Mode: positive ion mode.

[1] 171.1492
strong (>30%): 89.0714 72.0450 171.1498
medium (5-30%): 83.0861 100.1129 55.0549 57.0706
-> Fragment formulas: 89.0714 C3H9N2O+, 72.0450 C3H6NO+. Likely formula C9H18N2O ([M+H]+, ion C9H19N2O+). tR 6.2 min.
Structure candidates for C9H18N2O [M+H]+, most likely first: 3-Cyclohexyl-1,1-dimethylurea, CN(C)C(=O)NC1CCCCC1, p=0.28; something else, p=0.72

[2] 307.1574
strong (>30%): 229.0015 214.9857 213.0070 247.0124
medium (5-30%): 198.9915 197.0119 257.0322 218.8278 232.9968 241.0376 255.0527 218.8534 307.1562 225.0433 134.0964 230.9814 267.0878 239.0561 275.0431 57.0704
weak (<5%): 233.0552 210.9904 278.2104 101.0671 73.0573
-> Small ions: 134.0964 C9H12N+, 57.0704 C4H9+. No formula scored well. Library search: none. tR 6.2 min.

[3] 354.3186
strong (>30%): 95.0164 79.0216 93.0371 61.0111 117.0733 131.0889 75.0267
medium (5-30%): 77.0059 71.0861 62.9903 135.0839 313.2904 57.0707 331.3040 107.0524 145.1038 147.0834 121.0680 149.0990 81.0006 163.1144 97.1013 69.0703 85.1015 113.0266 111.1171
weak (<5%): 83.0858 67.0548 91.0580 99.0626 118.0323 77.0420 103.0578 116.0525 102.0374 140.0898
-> Small ions: 111.1171 C8H15+, 97.1013 C7H13+, 85.1015 C6H13+, 71.0861 C5H11+, 69.0703 C5H9+. No formula scored well. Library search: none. tR 6.2 min.

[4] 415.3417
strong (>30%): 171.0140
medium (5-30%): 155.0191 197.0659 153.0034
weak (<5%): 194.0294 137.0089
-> Ion formula C24H47O5+; adduct and structure open. A better scan would help confirm this. Much of the strong signal is not assigned to this ion. tR 6.2 min.

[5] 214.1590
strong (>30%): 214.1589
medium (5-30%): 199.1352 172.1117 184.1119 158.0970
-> Neutral losses: C3H6 to 172.1117, C4H8 to 158.0970. Main product ions: 184.1119 C13H14N+, 172.1117 C12H14N+, 158.0970 C11H12N+. Likely formula C15H19N ([M+H]+, ion C15H20N+). tR 6.3 min.
Structure candidates for C15H19N [M+H]+, most likely first: CC1(C)C2Cc3nc4c(cc3C1C2)CCC4, p=0.07; Herbindole A, Cc1c2c(c3[nH]ccc3c1C)C(C)CC2C, p=0.06; CC=Cc1c(CC)c2n3c1CCC3CC=C2, p=0.05; something else, p=0.82

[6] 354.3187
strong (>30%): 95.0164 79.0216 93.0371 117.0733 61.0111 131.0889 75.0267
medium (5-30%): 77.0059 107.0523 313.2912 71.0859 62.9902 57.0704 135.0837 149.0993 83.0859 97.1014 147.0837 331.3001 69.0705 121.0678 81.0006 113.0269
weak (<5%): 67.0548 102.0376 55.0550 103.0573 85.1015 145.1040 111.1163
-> Small ions: 97.1014 C7H13+, 83.0859 C6H11+, 71.0859 C5H11+, 69.0705 C5H9+, 57.0704 C4H9+. No formula scored well. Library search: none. tR 6.3 min.

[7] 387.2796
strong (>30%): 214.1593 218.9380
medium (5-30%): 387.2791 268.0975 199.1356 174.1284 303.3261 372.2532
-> Tentative composition C27H35N2+. tR 6.4 min.
Structure candidates for C27H34N2 [M+H]+, most likely first: CC1=CC(C)(C)Nc2ccc(C(C)(C)c3ccc4c(c3)C(C)=CC(C)(C)N4)cc21, p=0.12; something else, p=0.88

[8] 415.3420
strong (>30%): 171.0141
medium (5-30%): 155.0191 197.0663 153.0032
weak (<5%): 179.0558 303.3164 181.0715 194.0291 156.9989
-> Ion formula C24H47O5+; adduct and structure open. A better scan would help confirm this. Much of the strong signal is not assigned to this ion. tR 6.4 min.

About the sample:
Instrument: Q Exactive HF
This injection: method: C18 LC-MS positive mode, Q Exactive HF, DDA; run type: pooled QC
Project: Botrytis-Bacillus - Interaction
